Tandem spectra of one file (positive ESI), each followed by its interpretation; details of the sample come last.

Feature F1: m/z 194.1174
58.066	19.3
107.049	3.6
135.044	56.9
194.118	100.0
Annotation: Tentatively (4-carboxyphenyl)methyl-trimethylazanium, C[N+](C)(C)Cc1ccc(C(=O)O)cc1 (C11H16NO2, [M]+). Confidence 0.58. Elutes at 6.6 min.
Fragment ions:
58.066 = C3H8N+
107.049 = C7H7O+ loss of C4H9NO
135.044 = C8H7O2+ loss of C3H9N
194.118 = C11H16NO2+ (precursor)
Structure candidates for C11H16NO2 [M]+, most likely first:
(4-carboxyphenyl)methyl-trimethylazanium, C[N+](C)(C)Cc1ccc(C(=O)O)cc1 58%
(3-carboxyphenyl)methyl-trimethylazanium, C[N+](C)(C)Cc1cccc(C(=O)O)c1 6%
something else 36%

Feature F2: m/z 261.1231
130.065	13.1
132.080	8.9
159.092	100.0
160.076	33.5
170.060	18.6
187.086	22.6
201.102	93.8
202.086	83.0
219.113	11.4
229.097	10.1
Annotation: Tentatively methyl (2S)-2-acetamido-3-(1H-indol-3-yl)propanoate, COC(=O)C(Cc1c[nH]c2ccccc12)NC(C)=O (C14H16N2O3, [M+H]+). Confidence 0.66. Elutes at 3.1 min.
Fragment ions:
130.065 = C9H8N+
132.080 = C9H10N+
159.092 = C10H11N2+
160.076 = C10H10NO+
170.060 = C11H8NO+ loss of C3H9NO2
187.086 = C11H11N2O+ loss of C3H6O2
201.102 = C12H13N2O+ loss of C2H4O2
202.086 = C12H12NO2+ loss of C2H5NO
219.113 = C12H15N2O2+ loss of C2H2O
229.097 = C13H13N2O2+ loss of CH4O
Structure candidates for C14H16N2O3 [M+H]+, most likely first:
methyl (2S)-2-acetamido-3-(1H-indol-3-yl)propanoate, COC(=O)C(Cc1c[nH]c2ccccc12)NC(C)=O 66%
N-acetyl-N-[2-(5-hydroxy-1H-indol-3-yl)ethyl]acetamide, CC(=O)N(CCc1c[nH]c2ccc(O)cc12)C(C)=O 6%
something else 28%

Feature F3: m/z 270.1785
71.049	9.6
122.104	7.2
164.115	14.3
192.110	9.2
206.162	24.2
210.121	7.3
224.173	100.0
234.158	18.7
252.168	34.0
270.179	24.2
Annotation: Best ion formula, uncertain: C15H25O4+. What was isolated is the M+1 isotope of that ion. Elutes at 4.4 min.

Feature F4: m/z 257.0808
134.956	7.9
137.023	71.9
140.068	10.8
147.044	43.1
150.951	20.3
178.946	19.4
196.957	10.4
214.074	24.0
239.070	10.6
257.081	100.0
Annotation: [M+H]+ of C15H12O4; a weak lead is isoliquiritigenin, O=C(C=Cc1ccc(O)cc1)c1ccc(O)cc1O or something close to it. Confidence 0.61. Elutes at 1.7 min.
Fragment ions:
137.023 = C7H5O3+
147.044 = C9H7O2+
239.070 = C15H11O3+ loss of H2O
257.081 = C15H13O4+ (precursor)
Structure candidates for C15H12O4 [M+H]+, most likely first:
isoliquiritigenin, O=C(C=Cc1ccc(O)cc1)c1ccc(O)cc1O 21%
Liquiritigenin, O=C1CC(c2ccc(O)cc2)Oc2cc(O)ccc21 14%
O=C1C(=C2C=CC(O)=CC2)COc2cc(O)ccc21 8%
something else 57%

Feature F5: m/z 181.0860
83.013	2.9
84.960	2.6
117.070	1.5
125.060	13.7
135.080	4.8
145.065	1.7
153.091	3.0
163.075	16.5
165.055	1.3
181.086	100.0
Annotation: [M+H]+ of C10H12O3; a weak lead is 6-ethyl-2,4-dihydroxy-3-methylbenzaldehyde, CCc1cc(O)c(C)c(O)c1C=O or something close to it. Confidence 0.57. Elutes at 5.5 min.
Fragment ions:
83.013 = C4H3O2+ loss of C6H10O
117.070 = C9H9+ loss of CH2O2 + H2O
125.060 = C7H9O2+ loss of C3H4O
135.080 = C9H11O+ loss of CH2O2
145.065 = C10H9O+ loss of 2 H2O
153.091 = C9H13O2+ loss of CO
163.075 = C10H11O2+ loss of H2O
165.055 = C9H9O3+ loss of CH4
181.086 = C10H13O3+ (precursor)
Structure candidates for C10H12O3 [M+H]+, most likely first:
6-ethyl-2,4-dihydroxy-3-methylbenzaldehyde, CCc1cc(O)c(C)c(O)c1C=O 35%
2-ethyl-4,6-dihydroxy-3-methylbenzaldehyde, CCc1c(C)c(O)cc(O)c1C=O 4%
2,4-Dihydroxy-3,5,6-trimethylbenzaldehyde, Cc1c(C)c(C=O)c(O)c(C)c1O 3%
something else 58%

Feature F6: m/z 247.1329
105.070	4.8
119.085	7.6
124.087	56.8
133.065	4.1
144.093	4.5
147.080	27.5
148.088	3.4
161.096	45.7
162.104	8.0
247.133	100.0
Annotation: Likely formula C15H18O3 ([M+H]+, ion C15H19O3+). Confidence 0.82. Elutes at 6.5 min.
Fragment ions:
105.070 = C8H9+
119.085 = C9H11+
133.065 = C9H9O+
147.080 = C10H11O+
161.096 = C11H13O+ loss of C4H6O2
162.104 = C11H14O+•
247.133 = C15H19O3+ (precursor)
Structure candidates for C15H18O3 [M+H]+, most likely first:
Leucodin, CC1=CC(=O)C2=C(C)CCC3C(C)C(=O)OC3C12 12%
C=C1C(=O)OC2CC(C)C3CC(=O)C(C)=C3CC12 4%
something else 84%

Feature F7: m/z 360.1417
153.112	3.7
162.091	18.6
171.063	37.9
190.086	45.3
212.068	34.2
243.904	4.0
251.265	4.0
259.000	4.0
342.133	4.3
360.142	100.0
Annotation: Candidate ion formulas, none certain: C17H23NNaO6+ 0.39. Low-mass fragments fit 162.091 C10H12NO+. Elutes at 1.6 min.

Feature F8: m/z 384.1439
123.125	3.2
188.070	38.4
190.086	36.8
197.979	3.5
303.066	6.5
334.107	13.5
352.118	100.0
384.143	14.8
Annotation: Tentatively Rhoeadine, COC1OC2c3cc4c(cc3CCN(C)C2c2ccc3c(c21)OCO3)OCO4 (C21H21NO6, [M+H]+). Class: Amaryllidaceae alkaloids. Confidence 0.64. Elutes at 2.7 min.
Fragment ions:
188.070 = C11H10NO2+
190.086 = C11H12NO2+
303.066 = C19H11O4+ loss of C2H11NO2
334.107 = C20H16NO4+ loss of CH6O2
352.118 = C20H18NO5+ loss of CH4O
384.143 = C21H22NO6+ (precursor)
Structure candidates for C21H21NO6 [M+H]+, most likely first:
Rhoeadine, COC1OC2c3cc4c(cc3CCN(C)C2c2ccc3c(c21)OCO3)OCO4 64%
COC1OC(C2c3cc4c(cc3CCN2C)OCO4)c2ccc3c(c21)OCO3 19%
something else 17%

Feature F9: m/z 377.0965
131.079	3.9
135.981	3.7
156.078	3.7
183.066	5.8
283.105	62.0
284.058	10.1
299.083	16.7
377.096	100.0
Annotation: [M+Na]+ of C16H22N2O3S2; probably Gliovictin, CSC1(CO)C(=O)N(C)C(Cc2ccccc2)(SC)C(=O)N1C or a near isomer. Confidence 0.73. Elutes at 4.3 min.
Fragment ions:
156.078 = C9H11NNa+
283.105 = C14H16N2NaO3+ loss of C2H6S2
299.083 = C14H16N2NaO2S+ loss of C2H6OS
377.096 = C16H22N2NaO3S2+ (precursor)
Structure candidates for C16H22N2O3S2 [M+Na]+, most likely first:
Gliovictin, CSC1(CO)C(=O)N(C)C(Cc2ccccc2)(SC)C(=O)N1C 73%
CSC1(CO)NC(=O)C(Cc2ccccc2C)(SC)N(C)C1=O (in silico) 3%
something else 24%

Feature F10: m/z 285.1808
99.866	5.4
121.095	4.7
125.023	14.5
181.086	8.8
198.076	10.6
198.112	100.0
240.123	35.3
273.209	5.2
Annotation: Best ion formula, uncertain: C14H25N2O4+. Confidence 0.70. Elutes at 2.0 min.
Fragment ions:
125.023 = C6H5O3+
181.086 = C10H13O3+
198.076 = C9H12NO4+ loss of C5H13N
198.112 = C10H16NO3+ loss of C4H9NO
240.123 = C12H18NO4+ loss of C2H7N

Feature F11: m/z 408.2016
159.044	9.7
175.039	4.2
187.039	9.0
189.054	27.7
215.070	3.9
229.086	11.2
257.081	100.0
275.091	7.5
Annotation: Likely formula C21H26O7 ([M+NH4]+, ion C21H30NO7+). Much of the strong signal is not assigned to this ion. Elutes at 6.6 min.

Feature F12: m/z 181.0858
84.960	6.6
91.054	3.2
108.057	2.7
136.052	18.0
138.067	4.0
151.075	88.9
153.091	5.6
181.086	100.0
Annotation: Tentatively (2,4,5-trimethoxyphenyl)methanol, COc1cc(OC)c(OC)cc1CO (C10H14O4, [M+H-H2O]+). Confidence 0.68. Elutes at 3.0 min.
Fragment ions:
136.052 = C8H8O2+•
151.075 = C9H11O2+ loss of CH2O
153.091 = C9H13O2+ loss of CO
181.086 = C10H13O3+ (precursor)
Structure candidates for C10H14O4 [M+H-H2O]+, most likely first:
(2,4,5-trimethoxyphenyl)methanol, COc1cc(OC)c(OC)cc1CO 68%
(2,3,6-trimethoxyphenyl)methanol, COc1ccc(OC)c(OC)c1CO 8%
something else 24%

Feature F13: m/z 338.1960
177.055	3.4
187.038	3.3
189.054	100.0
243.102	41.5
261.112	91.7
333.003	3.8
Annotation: Likely formula C18H24O5 ([M+NH4]+, ion C18H28NO5+). Confidence 0.99. Elutes at 4.5 min.
Fragment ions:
243.102 = C15H15O3+ loss of C3H13NO2
261.112 = C15H17O4+ loss of C3H11NO
Structure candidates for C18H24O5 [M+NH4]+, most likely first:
COc1ccc2ccc(=O)oc2c1CC(O)C(C)(C)OC(C)C (in silico) 19%
something else 81%

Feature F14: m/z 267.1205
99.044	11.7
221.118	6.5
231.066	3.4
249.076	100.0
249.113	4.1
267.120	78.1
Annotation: Best ion formula, uncertain: C12H20NaO5+. The call may need more than this one scan. Elutes at 2.9 min.

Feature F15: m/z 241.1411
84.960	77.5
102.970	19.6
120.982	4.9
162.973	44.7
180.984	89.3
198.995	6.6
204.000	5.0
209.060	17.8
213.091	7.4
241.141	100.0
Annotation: Likely inorganic or metal-containing ion. Confidence 0.80. Elutes at 4.3 min.

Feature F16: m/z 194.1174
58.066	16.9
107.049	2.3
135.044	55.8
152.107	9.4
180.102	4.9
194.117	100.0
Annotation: Tentatively (4-carboxyphenyl)methyl-trimethylazanium, C[N+](C)(C)Cc1ccc(C(=O)O)cc1 (C11H16NO2, [M]+). Confidence 0.57. Elutes at 5.9 min.
Fragment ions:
58.066 = C3H8N+
107.049 = C7H7O+ loss of C4H9NO
135.044 = C8H7O2+ loss of C3H9N
152.107 = C9H14NO+ loss of C2H2O
180.102 = C10H14NO2+ loss of CH2
194.117 = C11H16NO2+ (precursor)
Structure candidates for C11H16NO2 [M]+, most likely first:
(4-carboxyphenyl)methyl-trimethylazanium, C[N+](C)(C)Cc1ccc(C(=O)O)cc1 57%
(3-carboxyphenyl)methyl-trimethylazanium, C[N+](C)(C)Cc1cccc(C(=O)O)c1 6%
something else 37%

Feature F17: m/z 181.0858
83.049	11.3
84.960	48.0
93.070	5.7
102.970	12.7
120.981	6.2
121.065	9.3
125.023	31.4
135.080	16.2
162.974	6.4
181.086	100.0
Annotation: The ion is C10H13O3+. Confidence 1.00. Elutes at 1.9 min.
Fragment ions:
83.049 = C5H7O+ loss of C5H6O2
93.070 = C7H9+ loss of C3H4O3
121.065 = C8H9O+ loss of C2H4O2
125.023 = C6H5O3+ loss of C4H8
135.080 = C9H11O+ loss of CH2O2
181.086 = C10H13O3+ (precursor)
Structure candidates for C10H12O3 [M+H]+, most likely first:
CCC=Cc1cc(OC)cc(=O)o1 (in silico) 16%
C=C(C)Cc1cc(OC)cc(=O)o1 (in silico) 3%
something else 81%

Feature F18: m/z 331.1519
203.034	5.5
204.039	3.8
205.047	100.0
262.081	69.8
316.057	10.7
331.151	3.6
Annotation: Best ion formula, uncertain: C17H24NaO5+. Confidence 0.72. Elutes at 5.7 min.
Fragment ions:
205.047 = C9H10NaO4+
262.081 = C12H15NaO5+•
331.151 = C17H24NaO5+ (precursor)
Structure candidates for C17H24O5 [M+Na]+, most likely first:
Neovasinin, CCC(C)C=C(C)C1OCc2c(oc(=O)c(C)c2O)C1(C)O 11%
something else 89%

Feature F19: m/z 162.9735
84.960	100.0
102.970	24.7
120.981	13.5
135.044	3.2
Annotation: Likely inorganic or metal-containing ion. Confidence 0.80. Elutes at 1.6 min.

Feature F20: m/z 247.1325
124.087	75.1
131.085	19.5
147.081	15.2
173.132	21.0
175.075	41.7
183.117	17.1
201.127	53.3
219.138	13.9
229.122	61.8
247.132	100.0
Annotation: The ion is C15H19O3+. Confidence 1.00. Elutes at 2.5 min.
Fragment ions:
131.085 = C10H11+
147.081 = C10H11O+
173.132 = C13H17+ loss of C2H2O3
175.075 = C11H11O2+ loss of C4H8O
183.117 = C14H15+ loss of CH2O2 + H2O
201.127 = C14H17O+ loss of CH2O2
219.138 = C14H19O2+ loss of CO
229.122 = C15H17O2+ loss of H2O
247.132 = C15H19O3+ (precursor)

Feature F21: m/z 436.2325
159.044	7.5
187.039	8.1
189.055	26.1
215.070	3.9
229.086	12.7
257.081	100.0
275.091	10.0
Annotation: Likely formula C23H30O7 ([M+NH4]+, ion C23H34NO7+). Much of the strong signal is not assigned to this ion. Elutes at 6.6 min.

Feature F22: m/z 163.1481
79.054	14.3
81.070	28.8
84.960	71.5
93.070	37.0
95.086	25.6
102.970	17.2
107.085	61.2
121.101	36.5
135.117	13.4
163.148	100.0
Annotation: The ion is C12H19+. Confidence 0.99. Elutes at 5.0 min.
Fragment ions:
79.054 = C6H7+ loss of C6H12
81.070 = C6H9+ loss of C6H10
93.070 = C7H9+ loss of C5H10
95.086 = C7H11+ loss of C5H8
107.085 = C8H11+ loss of C4H8
121.101 = C9H13+ loss of C3H6
135.117 = C10H15+ loss of C2H4
163.148 = C12H19+ (precursor)

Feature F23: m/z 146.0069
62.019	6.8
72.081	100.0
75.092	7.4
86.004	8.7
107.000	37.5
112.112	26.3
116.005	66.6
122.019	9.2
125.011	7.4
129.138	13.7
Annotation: No annotation. Elutes at 1.4 min.

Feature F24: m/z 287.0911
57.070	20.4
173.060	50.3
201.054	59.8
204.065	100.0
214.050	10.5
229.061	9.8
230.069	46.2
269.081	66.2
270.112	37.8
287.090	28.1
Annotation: Likely formula C16H14O5 ([M+H]+, ion C16H15O5+). Confidence 0.83. Elutes at 2.4 min.
Fragment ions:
57.070 = C4H9+
173.060 = C11H9O2+
201.054 = C12H9O3+ loss of C4H6O2
269.081 = C16H13O4+ loss of H2O
287.090 = C16H15O5+ (precursor)
Structure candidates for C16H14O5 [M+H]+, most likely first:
Phyllodulcin, COc1ccc(C2Cc3cccc(O)c3C(=O)O2)cc1O 32%
something else 68%

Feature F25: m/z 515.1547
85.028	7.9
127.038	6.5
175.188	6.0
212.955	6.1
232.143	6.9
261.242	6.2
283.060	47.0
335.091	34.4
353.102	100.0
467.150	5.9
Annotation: Neutral losses: C6H10O5 to 353.102, C6H12O6 to 335.091. Low-mass fragments fit 85.028 C4H5O2+. Elutes at 4.3 min.

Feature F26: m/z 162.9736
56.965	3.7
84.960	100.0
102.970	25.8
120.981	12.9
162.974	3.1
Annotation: Likely inorganic or metal-containing ion. Confidence 0.80. Elutes at 3.9 min.

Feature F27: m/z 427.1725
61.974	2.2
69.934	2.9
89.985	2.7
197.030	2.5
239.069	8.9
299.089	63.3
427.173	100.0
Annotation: [M+Na]+ of C22H28O7, probably Asteltoxin C, COc1cc(=O)oc(C=CC=CC=CC2OC3OC(C)C(C)(O)C3(C)C2O)c1C. Confidence 0.71. Elutes at 5.0 min.
Fragment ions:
299.089 = C15H16NaO5+
427.173 = C22H28NaO7+ (precursor)
Structure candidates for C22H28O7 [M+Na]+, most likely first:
Asteltoxin C, COc1cc(=O)oc(C=CC=CC=CC2OC3OC(C)C(C)(O)C3(C)C2O)c1C 71%
something else 29%

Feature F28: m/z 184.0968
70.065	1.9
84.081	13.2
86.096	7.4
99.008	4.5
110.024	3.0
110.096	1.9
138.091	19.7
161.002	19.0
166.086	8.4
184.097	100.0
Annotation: Tentatively 4-oxo-4-piperidin-1-ylbut-2-enoic acid, O=C(O)C=CC(=O)N1CCCCC1 (C9H13NO3, [M+H]+). Confidence 0.57. Elutes at 1.5 min.
Fragment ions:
70.065 = C4H8N+
84.081 = C5H10N+
86.096 = C5H12N+ loss of C4H2O3
99.008 = C4H3O3+ loss of C5H11N
110.024 = C5H4NO2+ loss of C4H10O
110.096 = C7H12N+ loss of C2H2O3
138.091 = C8H12NO+ loss of CH2O2
166.086 = C9H12NO2+ loss of H2O
184.097 = C9H14NO3+ (precursor)
Structure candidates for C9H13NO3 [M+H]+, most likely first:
4-oxo-4-piperidin-1-ylbut-2-enoic acid, O=C(O)C=CC(=O)N1CCCCC1 57%
something else 43%

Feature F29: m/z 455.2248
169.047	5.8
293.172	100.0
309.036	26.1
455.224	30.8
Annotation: Best ion formula, uncertain: C21H36NaO9+. Confidence 0.69. Elutes at 2.7 min.
Fragment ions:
169.047 = C6H10NaO4+
293.172 = C15H26NaO4+
455.224 = C21H36NaO9+ (precursor)

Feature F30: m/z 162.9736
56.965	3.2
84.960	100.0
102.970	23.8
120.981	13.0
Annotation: Likely inorganic or metal-containing ion. Confidence 0.80. Elutes at 2.3 min.

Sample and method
Acquired on: Q Exactive
Preparation in this study: Pooled natural product library plates 8, 10, 18, 20 and 28 analysed by LC-MS/MS on a Q Exactive with varying in-source fragmentation energies and ddMS2 collision energies.
Study design: Benchmarking dataset of NIH natural product library plates pooled and run on a Q Exactive. Runs vary in in-source fragmentation energy and MS2 collision energy. No biological groups are compared.
This injection: method: ddMS2 without in-source fragmentation; material: NIH natural products library pooled plates 8, 10, 18, 20, 28; run type: standard
Project: IIN - Benchmarking dataset - NIH Natural Products - Dilutions and in-source fragmentation experiments
Keywords: Benchmarking
